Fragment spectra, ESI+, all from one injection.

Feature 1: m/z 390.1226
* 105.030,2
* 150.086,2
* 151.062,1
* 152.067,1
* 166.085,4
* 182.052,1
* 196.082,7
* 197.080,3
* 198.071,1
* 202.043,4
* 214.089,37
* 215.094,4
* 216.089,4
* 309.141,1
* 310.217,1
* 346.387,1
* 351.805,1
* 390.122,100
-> Best ion formula, uncertain: C16H24NO8S+. A better scan would help confirm this. Confidence 0.84. tR 121 s.
Structure candidates for C16H24NO8S [M]+, most likely first: COc1cc(C=CC(=O)OCC[N+](C)(C)C)cc(OC)c1OS(=O)(=O)O (in silico) 11%; other 89%
Peak formulas, by exact mass: 166.085: C9H12NO2+; 196.082: C6H14NO6+; 197.080: C10H13O4+; 214.089: C10H16NO2S+; 390.122: precursor

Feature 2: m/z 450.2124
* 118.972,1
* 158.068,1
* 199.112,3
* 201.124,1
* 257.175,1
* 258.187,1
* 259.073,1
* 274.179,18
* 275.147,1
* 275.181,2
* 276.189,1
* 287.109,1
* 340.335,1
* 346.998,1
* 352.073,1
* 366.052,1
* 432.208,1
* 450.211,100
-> C23H32NO8+; most likely C23H31NO8 as [M+H]+. No structure assigned. Confidence 0.79. tR 134 s.
Structure candidates for C23H31NO8 [M+H]+, most likely first: C[N+]1([O-])CCC23CCCCC2C1Cc1ccc(OC2OC(C(=O)O)C(O)C(O)C2O)cc13 (in silico) 11%; CN1CCC23CCCCC2C1C(O)c1ccc(OC2OC(C(=O)O)C(O)C(O)C2O)cc13 11%; other 78%
Peak formulas, by exact mass: 199.112: C14H15O+; 257.175: C14H25O4+; 274.179: C17H24NO2+; 450.211: precursor

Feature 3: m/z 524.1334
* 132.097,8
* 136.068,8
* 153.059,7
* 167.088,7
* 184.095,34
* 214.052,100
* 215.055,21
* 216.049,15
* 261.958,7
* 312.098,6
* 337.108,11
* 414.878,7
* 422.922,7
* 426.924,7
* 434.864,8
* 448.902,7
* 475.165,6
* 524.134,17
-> Candidate ion formulas, none certain: C22H26N3O10S+ (score 0.11, explains 65%). tR 113 s.

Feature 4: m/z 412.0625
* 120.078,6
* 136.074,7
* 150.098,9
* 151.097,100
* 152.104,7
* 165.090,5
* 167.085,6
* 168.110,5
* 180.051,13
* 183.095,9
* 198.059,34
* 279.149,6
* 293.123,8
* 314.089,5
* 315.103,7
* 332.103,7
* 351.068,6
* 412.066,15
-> C16H18N3O6S2+; most likely C16H17N3O6S2 as [M+H]+. No structure assigned. tR 135 s.

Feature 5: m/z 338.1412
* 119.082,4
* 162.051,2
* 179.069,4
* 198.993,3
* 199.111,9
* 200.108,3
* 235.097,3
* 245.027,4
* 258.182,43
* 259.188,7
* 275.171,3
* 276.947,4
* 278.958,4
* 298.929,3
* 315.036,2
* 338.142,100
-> C17H24NO4S+; most likely C17H23NO4S as [M+H]+. No structure assigned. A better scan would help confirm this. Confidence 0.90. tR 146 s.
Structure candidates for C17H23NO4S [M+H]+, most likely first: CN1CCC23CCCCC2C1Cc1ccc(OS(=O)(=O)O)cc13 (in silico) 13%; other 87%
Peak formulas, by exact mass: 179.069: C10H11O3+; 199.111: C14H15O+; 258.182: C17H24NO+ loss of SO3; 338.142: precursor

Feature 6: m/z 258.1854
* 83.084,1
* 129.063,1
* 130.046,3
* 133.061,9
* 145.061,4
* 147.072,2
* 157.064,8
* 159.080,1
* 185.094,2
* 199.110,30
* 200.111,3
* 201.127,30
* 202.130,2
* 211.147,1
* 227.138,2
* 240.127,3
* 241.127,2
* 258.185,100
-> Ion formula C17H24NO+; adduct and structure open. Likely class: Morphinans. A better scan would help confirm this. Confidence 0.94. tR 153 s.
Peak formulas, by exact mass: 157.064: C11H9O+; 185.094: C13H13O+ loss of C4H11N; 199.110: C14H15O+ loss of C3H9N; 201.127: C14H17O+ loss of C3H7N; 211.147: C16H19+ loss of CH5NO; 258.185: precursor

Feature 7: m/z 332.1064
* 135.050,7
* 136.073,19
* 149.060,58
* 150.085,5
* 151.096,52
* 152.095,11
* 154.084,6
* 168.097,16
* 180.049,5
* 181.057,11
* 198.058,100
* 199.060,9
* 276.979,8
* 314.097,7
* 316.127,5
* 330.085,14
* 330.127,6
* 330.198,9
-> [M+H]+ of C16H17N3O3S, probably COc1c(C)cnc(CS(=O)c2nc3ccc(O)cc3[nH]2)c1C. Likely class: Benzimidazoles. Confidence 0.70. tR 143 s.
Structure candidates for C16H17N3O3S [M+H]+, most likely first: COc1c(C)cnc(CS(=O)c2nc3ccc(O)cc3[nH]2)c1C 70%; COc1c(C)cnc(CS(=O)c2nc3c([nH]2)C=CCC3=O)c1C 3%; other 27%
Peak formulas, by exact mass: 149.060: C9H9O2+; 150.085: C4H12N3O3+; 154.084: C8H12NO2+; 198.058: C9H12NO2S+; 314.097: C16H16N3O2S+ loss of H2O

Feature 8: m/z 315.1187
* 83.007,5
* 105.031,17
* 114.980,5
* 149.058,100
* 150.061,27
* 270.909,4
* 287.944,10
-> [M+H]+ of C18H18O5, probably Diethylene glycol dibenzoate, O=C(OCCOCCOC(=O)c1ccccc1)c1ccccc1. A better scan would help confirm this. Confidence 0.85. tR 100 s.
Structure candidates for C18H18O5 [M+H]+, most likely first: Diethylene glycol dibenzoate, O=C(OCCOCCOC(=O)c1ccccc1)c1ccccc1 85%; other 15%
Peak formulas, by exact mass: 105.031: C7H5O+ benzoyl; 149.058: C9H9O2+

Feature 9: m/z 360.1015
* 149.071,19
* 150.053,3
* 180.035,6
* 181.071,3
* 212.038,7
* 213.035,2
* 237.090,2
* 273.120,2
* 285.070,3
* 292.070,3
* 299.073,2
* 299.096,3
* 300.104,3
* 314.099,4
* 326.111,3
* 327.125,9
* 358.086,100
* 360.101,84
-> [M+H]+ of C17H17N3O4S; best candidate, uncertain: Omeprazole sulfide 5-carboxylic acid, COc1ccc2nc(SCc3ncc(C(=O)O)c(OC)c3C)[nH]c2c1. tR 154 s.

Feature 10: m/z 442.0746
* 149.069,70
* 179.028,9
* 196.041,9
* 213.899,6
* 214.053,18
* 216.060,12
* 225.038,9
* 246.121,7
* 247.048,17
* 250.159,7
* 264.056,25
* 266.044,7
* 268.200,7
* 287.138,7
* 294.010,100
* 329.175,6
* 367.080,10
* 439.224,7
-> C17H20N3O7S2+; most likely C17H19N3O7S2 as [M+H]+. No structure assigned. Likely class: Benzimidazoles. A better scan would help confirm this. Confidence 0.89. tR 154 s.
Structure candidates for C17H19N3O7S2 [M+H]+, most likely first: COc1ccc2nc(S(=O)Cc3ncc(COS(=O)(=O)O)c(OC)c3C)[nH]c2c1 (in silico) 16%; other 84%
Peak formulas, by exact mass: 149.069: C8H9N2O+; 196.041: C9H10NO2S+; 214.053: C9H12NO3S+; 246.121: C13H16N3O2+; 264.056: C15H10N3S+; 287.138: C16H19N2O3+; 294.010: C9H12NO6S2+

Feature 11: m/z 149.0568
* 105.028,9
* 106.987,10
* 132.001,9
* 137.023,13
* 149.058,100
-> Best ion formula, uncertain: C7H10NaO2+. A better scan would help confirm this. tR 95 s.

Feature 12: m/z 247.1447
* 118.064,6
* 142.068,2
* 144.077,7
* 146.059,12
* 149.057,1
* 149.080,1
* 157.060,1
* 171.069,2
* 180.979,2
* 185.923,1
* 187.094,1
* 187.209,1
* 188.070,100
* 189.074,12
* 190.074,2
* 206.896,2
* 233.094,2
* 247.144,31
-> Best ion formula, uncertain: C14H19N2O2+. A better scan would help confirm this. Confidence 0.88. tR 117 s.
Peak formulas, by exact mass: 118.064: C8H8N+; 146.059: C9H8NO+; 188.070: C11H10NO2+ loss of C3H9N; 247.144: precursor

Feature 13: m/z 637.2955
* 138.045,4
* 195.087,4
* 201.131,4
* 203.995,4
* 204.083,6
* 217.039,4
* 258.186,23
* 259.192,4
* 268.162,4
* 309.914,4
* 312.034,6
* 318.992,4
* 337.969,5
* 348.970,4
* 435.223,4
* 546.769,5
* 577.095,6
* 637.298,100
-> C31H45N2O12+; most likely C31H44N2O12 as [M+H]+. No structure assigned. Likely class: Morphinans. A better scan would help confirm this. Confidence 0.92. tR 133 s.
Peak formulas, by exact mass: 195.087: C7H15O6+; 258.186: C17H24NO+; 312.034: C12H10NO9+; 318.992: C10H7O12+; 637.298: precursor

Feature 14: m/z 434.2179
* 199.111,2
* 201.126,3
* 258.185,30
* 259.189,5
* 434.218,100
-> Tentatively dextrorphan O-glucuronide, CN1CCC23CCCCC2C1Cc1ccc(OC2OC(C(=O)O)C(O)C(O)C2O)cc13 or a related isomer (C23H31NO7, [M+H]+). Likely class: Morphinans. Confidence 0.68. tR 129 s.
Structure candidates for C23H31NO7 [M+H]+, most likely first: dextrorphan O-glucuronide, CN1CCC23CCCCC2C1Cc1ccc(OC2OC(C(=O)O)C(O)C(O)C2O)cc13 68%; C[N+]1(C2OC(C(=O)[O-])C(O)C(O)C2O)CCC23CCCCC2C1Cc1ccc(O)cc13 (in silico) 3%; other 29%
Peak formulas, by exact mass: 199.111: C14H15O+; 201.126: C14H17O+; 258.185: C17H24NO+; 434.218: precursor

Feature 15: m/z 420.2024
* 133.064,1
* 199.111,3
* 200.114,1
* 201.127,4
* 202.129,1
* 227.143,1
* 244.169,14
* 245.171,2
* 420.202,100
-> Tentatively O=C(O)C1OC(Oc2ccc3c(c2)C24CCCCC2C(C3)NCC4)C(O)C(O)C1O or a related isomer (C22H29NO7, [M+H]+). Confidence 0.68. tR 128 s.
Structure candidates for C22H29NO7 [M+H]+, most likely first: O=C(O)C1OC(Oc2ccc3c(c2)C24CCCCC2C(C3)NCC4)C(O)C(O)C1O 68%; O=C(O)C1OC(Oc2ccc3c(c2)C24CCNC(CC2)CC4CC3)C(O)C(O)C1O 4%; other 28%
Peak formulas, by exact mass: 133.064: C9H9O+; 199.111: C14H15O+; 201.127: C14H17O+; 227.143: C16H19O+; 244.169: C16H22NO+; 420.202: precursor

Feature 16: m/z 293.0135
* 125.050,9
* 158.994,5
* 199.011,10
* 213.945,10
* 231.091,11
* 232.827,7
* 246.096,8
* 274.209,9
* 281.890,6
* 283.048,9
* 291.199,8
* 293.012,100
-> Ion formula C9H10N4NaO2S2+; adduct and structure open. This ion alone may not settle the call. tR 147 s.

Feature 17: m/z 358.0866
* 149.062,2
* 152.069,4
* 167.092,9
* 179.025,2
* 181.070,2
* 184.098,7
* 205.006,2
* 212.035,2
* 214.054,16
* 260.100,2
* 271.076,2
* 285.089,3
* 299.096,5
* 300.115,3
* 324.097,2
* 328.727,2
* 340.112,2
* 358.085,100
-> Best ion formula, uncertain: C17H16N3O4S+. A better scan would help confirm this. Confidence 0.65. tR 155 s.
Structure candidates for C17H17N3O5S [M+H-H2O]+, most likely first: COc1ccc2nc(S(=O)Cc3ncc(C(=O)O)c(OC)c3C)[nH]c2c1 30%; other 70%
Peak formulas, by exact mass: 152.069: C8H10NO2+; 179.025: C8H7N2OS+; 205.006: C9H5N2O2S+; 214.054: C9H12NO3S+; 260.100: C13H14N3O3+ loss of C4H2OS; 285.089: C15H13N2O4+ loss of C2H3NS; 324.097: C17H14N3O4+ loss of H2S; 358.085: precursor

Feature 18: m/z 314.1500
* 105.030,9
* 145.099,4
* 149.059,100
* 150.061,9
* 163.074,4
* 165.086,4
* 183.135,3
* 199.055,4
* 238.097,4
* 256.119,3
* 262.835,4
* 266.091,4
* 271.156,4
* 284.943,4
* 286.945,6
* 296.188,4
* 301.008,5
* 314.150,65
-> Candidate ion formulas, none certain: C17H20N3O3+ (score 0.68, explains 52%). If right, neutral C17H19N3O3, [M+H]+. Under C17H20N3O3+: assigned ions: 266.091 C15H12N3O2+, 238.097 C14H12N3O+, 163.074 C10H11O2+, 149.059 C9H9O2+, 105.030 C2H5N2O3+. tR 152 s.

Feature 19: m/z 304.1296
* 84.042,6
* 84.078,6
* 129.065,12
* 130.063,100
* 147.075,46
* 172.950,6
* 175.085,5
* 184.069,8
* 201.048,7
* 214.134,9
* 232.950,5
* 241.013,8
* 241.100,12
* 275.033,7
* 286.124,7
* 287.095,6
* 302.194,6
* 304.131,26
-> [M+H]+ of C15H17N3O4; best candidate, uncertain: indol-3-ylacetylglutamine, NC(=O)CCC(NC(=O)Cc1c[nH]c2ccccc12)C(=O)O. Likely class: Carboxylic acids and derivatives. Confidence 0.61. tR 141 s.
Structure candidates for C15H17N3O4 [M+H]+, most likely first: indol-3-ylacetylglutamine, NC(=O)CCC(NC(=O)Cc1c[nH]c2ccccc12)C(=O)O 61%; NC(=O)CCC(NC(=O)Cc1cc2ccccc2[nH]1)C(=O)O 5%; other 34%
Peak formulas, by exact mass: 129.065: C5H9N2O2+; 130.063: C9H8N+; 147.075: C5H11N2O3+; 175.085: C10H11N2O+; 214.134: C13H16N3+ loss of C2H2O4; 304.131: precursor

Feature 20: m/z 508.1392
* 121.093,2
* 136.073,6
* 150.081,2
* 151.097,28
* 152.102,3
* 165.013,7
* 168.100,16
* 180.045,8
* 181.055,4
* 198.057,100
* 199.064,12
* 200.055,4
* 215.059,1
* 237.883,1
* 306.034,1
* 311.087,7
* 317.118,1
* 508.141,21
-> Best ion formula, uncertain: C22H26N3O9S+. Confidence 0.54. tR 126 s.
Structure candidates for C22H25N3O9S [M+H]+, most likely first: COc1c(C)cnc(CS(=O)c2nc3ccc(OC4OC(C(=O)O)C(O)C(O)C4O)cc3[nH]2)c1C (in silico) 14%; other 86%
Peak formulas, by exact mass: 151.097: C6H15O4+; 165.013: C3H5N2O6+; 168.100: C9H14NO2+; 198.057: C9H12NO2S+; 199.064: C6H15O5S+; 508.141: precursor

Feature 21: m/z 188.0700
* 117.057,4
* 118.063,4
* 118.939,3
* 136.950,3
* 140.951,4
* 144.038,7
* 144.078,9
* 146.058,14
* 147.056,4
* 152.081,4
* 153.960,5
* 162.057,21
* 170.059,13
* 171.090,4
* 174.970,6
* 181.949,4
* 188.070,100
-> Best ion formula, uncertain: C11H10NO2+. Possibly formed in the source. tR 118 s.

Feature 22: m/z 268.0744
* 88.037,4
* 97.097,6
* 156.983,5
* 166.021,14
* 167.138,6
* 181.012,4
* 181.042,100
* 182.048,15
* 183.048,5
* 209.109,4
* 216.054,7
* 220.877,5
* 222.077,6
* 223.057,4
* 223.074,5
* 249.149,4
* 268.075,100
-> [M+H]+ of C11H13N3O3S; best candidate, uncertain: COc1ccc2nc(SCC(N)C(=O)O)[nH]c2c1. Confidence 0.68. tR 91 s.
Structure candidates for C11H13N3O3S [M+H]+, most likely first: COc1ccc2nc(SCC(N)C(=O)O)[nH]c2c1 68%; other 32%
Peak formulas, by exact mass: 181.042: C8H9N2OS+ loss of C3H5NO2; 268.075: precursor

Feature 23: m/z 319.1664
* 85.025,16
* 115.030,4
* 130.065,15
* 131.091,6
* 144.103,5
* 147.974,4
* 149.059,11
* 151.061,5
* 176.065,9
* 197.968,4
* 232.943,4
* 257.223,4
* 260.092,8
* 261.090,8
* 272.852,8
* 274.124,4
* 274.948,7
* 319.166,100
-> Best ion formula, uncertain: C17H23N2O4+. A better scan would help confirm this. tR 149 s.

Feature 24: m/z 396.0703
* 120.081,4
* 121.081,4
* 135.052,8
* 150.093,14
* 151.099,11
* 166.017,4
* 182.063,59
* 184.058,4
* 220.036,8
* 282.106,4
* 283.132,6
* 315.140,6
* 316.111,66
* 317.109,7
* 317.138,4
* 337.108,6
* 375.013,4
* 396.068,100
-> C16H18N3O5S2+; most likely C16H17N3O5S2 as [M+H]+. No structure assigned. Confidence 0.80. tR 150 s.
Structure candidates for C16H17N3O5S2 [M+H]+, most likely first: COc1c(C)cnc(CSc2nc3ccc(OS(=O)(=O)O)cc3[nH]2)c1C (in silico) 18%; other 82%
Peak formulas, by exact mass: 120.081: C8H10N+; 166.017: C4H8NO4S+; 182.063: C9H12NOS+; 282.106: C12H16N3O5+; 316.111: C16H18N3O2S+ loss of SO3; 317.109: C16H17N2O5+ loss of HNS2; 396.068: precursor

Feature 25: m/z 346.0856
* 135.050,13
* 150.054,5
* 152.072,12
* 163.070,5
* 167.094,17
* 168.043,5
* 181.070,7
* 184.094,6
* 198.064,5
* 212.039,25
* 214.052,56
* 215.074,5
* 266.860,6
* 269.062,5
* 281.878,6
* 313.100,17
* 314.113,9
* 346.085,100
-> C16H16N3O4S+; most likely C16H15N3O4S as [M+H]+. No structure assigned. Likely class: Benzimidazoles. A better scan would help confirm this. Confidence 0.92. tR 134 s.
Structure candidates for C16H15N3O4S [M+H]+, most likely first: COc1c(C(=O)O)cnc(CSc2nc3ccc(O)cc3[nH]2)c1C (in silico) 17%; other 83%
Peak formulas, by exact mass: 150.054: C8H8NO2+; 198.064: C11H8N3O+; 214.052: C9H12NO3S+; 314.113: C16H16N3O4+ loss of S; 346.085: precursor

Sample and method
Sample origin: Homo sapiens
MS platform: maXis
Study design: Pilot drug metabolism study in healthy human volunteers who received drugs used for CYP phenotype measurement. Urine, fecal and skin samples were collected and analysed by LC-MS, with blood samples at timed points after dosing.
Material: urine
Clinical group: healthy
Dataset: DrugMetabolism
Tags: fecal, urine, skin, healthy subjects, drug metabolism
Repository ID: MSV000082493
